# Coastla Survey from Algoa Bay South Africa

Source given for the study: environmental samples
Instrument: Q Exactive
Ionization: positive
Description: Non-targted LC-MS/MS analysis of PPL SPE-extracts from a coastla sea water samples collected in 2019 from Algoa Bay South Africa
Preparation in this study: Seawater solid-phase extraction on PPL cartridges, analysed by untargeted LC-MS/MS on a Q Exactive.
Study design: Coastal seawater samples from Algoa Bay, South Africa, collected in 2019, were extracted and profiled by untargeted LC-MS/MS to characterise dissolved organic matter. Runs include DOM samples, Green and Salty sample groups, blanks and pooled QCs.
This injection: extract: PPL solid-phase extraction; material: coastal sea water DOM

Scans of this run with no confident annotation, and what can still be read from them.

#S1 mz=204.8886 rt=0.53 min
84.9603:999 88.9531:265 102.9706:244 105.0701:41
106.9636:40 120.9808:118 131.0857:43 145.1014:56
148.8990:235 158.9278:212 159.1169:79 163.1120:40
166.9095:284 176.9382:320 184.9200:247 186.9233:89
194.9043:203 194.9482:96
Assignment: Likely inorganic or metal-containing ion.

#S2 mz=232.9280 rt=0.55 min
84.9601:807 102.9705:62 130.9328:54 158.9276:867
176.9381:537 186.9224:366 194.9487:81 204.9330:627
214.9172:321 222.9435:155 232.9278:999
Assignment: Likely inorganic or metal-containing ion.

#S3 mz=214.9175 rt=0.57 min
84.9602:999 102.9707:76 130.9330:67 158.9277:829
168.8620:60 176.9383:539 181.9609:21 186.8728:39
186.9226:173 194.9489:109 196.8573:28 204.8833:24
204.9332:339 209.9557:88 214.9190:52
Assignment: Likely inorganic or metal-containing ion.

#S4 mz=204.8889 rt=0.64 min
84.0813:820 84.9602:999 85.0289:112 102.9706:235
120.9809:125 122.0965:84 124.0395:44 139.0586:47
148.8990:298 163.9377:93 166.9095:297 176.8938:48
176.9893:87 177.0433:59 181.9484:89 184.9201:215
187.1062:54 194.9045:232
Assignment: Likely inorganic or metal-containing ion.

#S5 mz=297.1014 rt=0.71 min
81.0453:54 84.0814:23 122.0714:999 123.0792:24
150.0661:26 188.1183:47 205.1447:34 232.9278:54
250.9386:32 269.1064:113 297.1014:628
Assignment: Composition C12H17N4O3S+; not identified further. Class: Diazines. This scan alone may not settle the call.

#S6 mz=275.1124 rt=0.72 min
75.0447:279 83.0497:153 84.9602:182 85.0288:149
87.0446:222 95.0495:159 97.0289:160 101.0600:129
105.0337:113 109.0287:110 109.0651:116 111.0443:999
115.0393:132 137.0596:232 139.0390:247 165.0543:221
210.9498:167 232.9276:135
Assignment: Fragments: 111.0443 C6H7O2+, 75.0447 C3H7O2+. Likely formula C12H18O7 ([M+H]+, ion C12H19O7+).

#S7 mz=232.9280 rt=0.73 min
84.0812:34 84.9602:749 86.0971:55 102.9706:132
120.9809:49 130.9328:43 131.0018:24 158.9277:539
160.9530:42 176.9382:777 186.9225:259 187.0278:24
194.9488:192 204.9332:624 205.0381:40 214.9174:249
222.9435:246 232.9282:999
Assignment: Likely inorganic or metal-containing ion.

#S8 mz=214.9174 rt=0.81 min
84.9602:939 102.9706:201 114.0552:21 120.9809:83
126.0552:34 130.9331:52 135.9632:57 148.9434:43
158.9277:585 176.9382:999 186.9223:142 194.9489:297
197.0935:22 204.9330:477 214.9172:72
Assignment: Likely inorganic or metal-containing ion.

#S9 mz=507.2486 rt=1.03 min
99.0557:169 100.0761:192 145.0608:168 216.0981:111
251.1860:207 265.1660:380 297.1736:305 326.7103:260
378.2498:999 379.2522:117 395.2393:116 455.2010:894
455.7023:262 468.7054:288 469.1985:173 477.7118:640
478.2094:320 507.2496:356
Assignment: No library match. Formula: undetermined. Small ions: 145.0608 C5H9N2O3+, 100.0761 C5H10NO+, 99.0557 C4H7N2O+.

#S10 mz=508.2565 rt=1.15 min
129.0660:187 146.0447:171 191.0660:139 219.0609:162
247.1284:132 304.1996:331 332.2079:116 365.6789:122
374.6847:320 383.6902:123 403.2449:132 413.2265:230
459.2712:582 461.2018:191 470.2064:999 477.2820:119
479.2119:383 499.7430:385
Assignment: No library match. Formula: undetermined. Small ions: 129.0660 C5H9N2O2+.

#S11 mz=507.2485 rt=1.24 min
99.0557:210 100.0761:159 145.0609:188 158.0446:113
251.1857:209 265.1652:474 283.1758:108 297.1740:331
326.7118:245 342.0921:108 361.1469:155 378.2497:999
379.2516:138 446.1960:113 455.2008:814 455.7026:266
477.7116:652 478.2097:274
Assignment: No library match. Formula: undetermined. Small ions: 145.0609 C5H9N2O3+, 100.0761 C5H10NO+, 99.0557 C4H7N2O+.

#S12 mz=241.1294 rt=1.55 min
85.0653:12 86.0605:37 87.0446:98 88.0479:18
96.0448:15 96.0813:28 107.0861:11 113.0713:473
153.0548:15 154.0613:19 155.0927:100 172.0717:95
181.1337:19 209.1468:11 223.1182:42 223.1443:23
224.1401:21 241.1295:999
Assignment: Peaks explained: 172.0717 C6H10N3O3+, 155.0927 C6H11N4O+, 113.0713 C5H9N2O+, 96.0813 C6H10N+, 87.0446 C4H7O2+, 86.0605 C4H8NO+. Likely formula C10H16N4O3 ([M+H]+, ion C10H17N4O3+).

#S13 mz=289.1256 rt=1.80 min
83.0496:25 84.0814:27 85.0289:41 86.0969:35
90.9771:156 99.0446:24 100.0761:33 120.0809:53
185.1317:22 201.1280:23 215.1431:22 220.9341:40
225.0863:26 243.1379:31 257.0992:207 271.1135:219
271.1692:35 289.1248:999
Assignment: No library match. Formula: undetermined. Mass differences fit CH4O to 257.0992. Small ions: 120.0809 C8H10N+, 100.0761 C5H10NO+, 86.0969 C5H12N+, 85.0289 C4H5O2+, 84.0814 C5H10N+. Commonly read as 120.0809 (phenylalanine immonium), 86.0969 (leucine or isoleucine immonium), though other structures fit.

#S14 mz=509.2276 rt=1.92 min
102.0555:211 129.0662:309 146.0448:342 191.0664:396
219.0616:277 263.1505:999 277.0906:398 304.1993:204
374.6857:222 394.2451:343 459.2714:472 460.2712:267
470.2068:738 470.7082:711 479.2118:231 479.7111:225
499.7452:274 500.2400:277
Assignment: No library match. Formula: undetermined. Small ions: 129.0662 C5H9N2O2+, 102.0555 C4H8NO2+.

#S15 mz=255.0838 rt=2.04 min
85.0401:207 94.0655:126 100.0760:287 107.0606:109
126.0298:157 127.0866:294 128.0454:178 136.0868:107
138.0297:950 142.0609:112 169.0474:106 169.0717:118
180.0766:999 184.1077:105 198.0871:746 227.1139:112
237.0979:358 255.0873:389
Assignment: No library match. Ranked ion formulas (unconfirmed): C8H11N6O4+ (80% of fragment height). Small ions: 142.0609 C5H8N3O2+, 138.0297 C5H4N3O2+, 100.0760 C5H10NO+, 94.0655 C6H8N+, 85.0401 C3H5N2O+.

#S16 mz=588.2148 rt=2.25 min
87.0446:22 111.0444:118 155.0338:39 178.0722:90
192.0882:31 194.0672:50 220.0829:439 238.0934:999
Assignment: Best ion formula, uncertain: C23H34N5O13+.

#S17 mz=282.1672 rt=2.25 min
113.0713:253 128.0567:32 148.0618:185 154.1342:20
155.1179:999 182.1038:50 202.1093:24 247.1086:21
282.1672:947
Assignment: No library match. Formula: undetermined. Small ions: 148.0618 C6H6N5+.

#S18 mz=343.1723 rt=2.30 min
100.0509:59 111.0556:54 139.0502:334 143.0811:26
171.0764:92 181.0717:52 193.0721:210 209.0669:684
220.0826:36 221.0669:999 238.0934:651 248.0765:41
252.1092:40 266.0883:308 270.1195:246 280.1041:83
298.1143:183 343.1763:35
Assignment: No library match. Formula: undetermined. Mass differences fit C2H7N to 298.1143. Small ions: 171.0764 C7H11N2O3+, 139.0502 C6H7N2O2+, 111.0556 C5H7N2O+, 100.0509 C3H6N3O+.

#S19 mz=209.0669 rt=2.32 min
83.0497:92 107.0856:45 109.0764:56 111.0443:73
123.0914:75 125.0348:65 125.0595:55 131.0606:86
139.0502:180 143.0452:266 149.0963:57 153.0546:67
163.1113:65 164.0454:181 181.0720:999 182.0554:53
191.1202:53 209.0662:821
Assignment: Peaks explained: 181.0720 C7H9N4O2+, 164.0454 C7H6N3O2+, 143.0452 C5H7N2O3+. Best ion formula, uncertain: C8H9N4O3+.

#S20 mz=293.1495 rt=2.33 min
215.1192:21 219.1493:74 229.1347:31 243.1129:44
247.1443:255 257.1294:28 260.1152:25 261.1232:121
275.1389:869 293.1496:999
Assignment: Main product ions: 275.1389 C15H19N2O3+, 261.1232 C14H17N2O3+, 247.1443 C14H19N2O2+, 219.1493 C13H19N2O+. [M+H]+ of C15H20N2O4; best candidate, uncertain: Epiderstatin, CC1CC(C)C(O)=NC1=CC(=O)CC1CC(=O)N=C(O)C1.
Candidates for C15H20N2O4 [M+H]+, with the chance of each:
- Epiderstatin, CC1CC(C)C(O)=NC1=CC(=O)CC1CC(=O)N=C(O)C1 (0.52)
- CC1(C)CC(=N)C(=C(O)CC2CC(=O)NC(=O)C2)C(=O)C1 (0.03)
- not listed (0.45)

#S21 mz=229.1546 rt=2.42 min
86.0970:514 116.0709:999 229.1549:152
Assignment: Fragments: 116.0709 C5H10NO2+, 86.0970 C5H12N+. Tentatively H-Ile-Pro-OH, CCC(C)C(N)C(=O)N1CCCC1C(=O)O or a related isomer (C11H20N2O3, [M+H]+). Class: Carboxylic acids and derivatives.
Candidates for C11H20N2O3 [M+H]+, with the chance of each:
- H-Ile-Pro-OH, CCC(C)C(N)C(=O)N1CCCC1C(=O)O (0.18)
- Leucylproline, CC(C)CC(N)C(=O)N1CCCC1C(=O)O (0.14)
- not listed (0.68)

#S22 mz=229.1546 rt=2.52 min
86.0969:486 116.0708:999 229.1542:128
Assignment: Fragments: 116.0708 C5H10NO2+, 86.0969 C5H12N+. Tentatively H-Ile-Pro-OH, CCC(C)C(N)C(=O)N1CCCC1C(=O)O or a related isomer (C11H20N2O3, [M+H]+). Class: Carboxylic acids and derivatives.
Candidates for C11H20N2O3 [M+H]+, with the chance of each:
- H-Ile-Pro-OH, CCC(C)C(N)C(=O)N1CCCC1C(=O)O (0.18)
- Leucylproline, CC(C)CC(N)C(=O)N1CCCC1C(=O)O (0.14)
- not listed (0.68)

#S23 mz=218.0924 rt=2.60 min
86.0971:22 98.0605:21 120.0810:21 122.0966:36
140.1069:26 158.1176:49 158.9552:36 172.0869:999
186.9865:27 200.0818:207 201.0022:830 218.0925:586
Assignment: Peaks explained: 200.0818 C11H10N3O+, 172.0869 C10H10N3+. Likely formula C11H11N3O2 ([M+H]+, ion C11H12N3O2+).

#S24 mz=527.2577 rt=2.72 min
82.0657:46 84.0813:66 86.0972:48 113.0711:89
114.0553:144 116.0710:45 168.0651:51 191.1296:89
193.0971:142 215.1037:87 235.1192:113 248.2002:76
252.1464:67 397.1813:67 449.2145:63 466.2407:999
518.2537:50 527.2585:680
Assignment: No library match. Formula: undetermined. Small ions: 114.0553 C5H8NO2+, 113.0711 C5H9N2O+, 84.0813 C5H10N+.

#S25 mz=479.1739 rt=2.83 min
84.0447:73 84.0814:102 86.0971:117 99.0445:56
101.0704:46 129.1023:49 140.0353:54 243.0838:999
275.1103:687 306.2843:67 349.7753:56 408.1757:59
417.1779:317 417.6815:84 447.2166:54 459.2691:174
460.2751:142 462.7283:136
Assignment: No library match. Formula: undetermined. Small ions: 99.0445 C5H7O2+, 86.0971 C5H12N+, 84.0814 C5H10N+, 84.0447 C4H6NO+.
